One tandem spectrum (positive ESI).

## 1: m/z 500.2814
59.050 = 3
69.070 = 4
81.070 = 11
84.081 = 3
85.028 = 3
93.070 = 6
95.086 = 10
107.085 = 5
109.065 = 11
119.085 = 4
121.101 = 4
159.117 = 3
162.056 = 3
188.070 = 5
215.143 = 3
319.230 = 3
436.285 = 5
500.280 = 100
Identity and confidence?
Tentative composition C26H40F2NO6+. Retention time: 4.6 min.
Peaks:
- 59.050 C3H7O+
- 69.070 C5H9+
- 81.070 C6H9+
- 85.028 C4H5O2+
- 93.070 C7H9+
- 95.086 C7H11+
- 107.085 C8H11+
- 109.065 C7H9O+
- 119.085 C9H11+
- 121.101 C9H13+
- 159.117 C12H15+
- 188.070 C11H10NO2+
- 215.143 C15H19O+
- 500.280 C26H40F2NO6+ precursor

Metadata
Organism or sample type: Homo sapiens
MS platform: Q Exactive
Study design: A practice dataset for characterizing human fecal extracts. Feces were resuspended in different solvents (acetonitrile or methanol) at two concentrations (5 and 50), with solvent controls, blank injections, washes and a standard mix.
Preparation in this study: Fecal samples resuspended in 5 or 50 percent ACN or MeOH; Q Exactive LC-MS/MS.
Run details: material: feces; extract: 50% acetonitrile
Project: Fecal characterization test dataset
MassIVE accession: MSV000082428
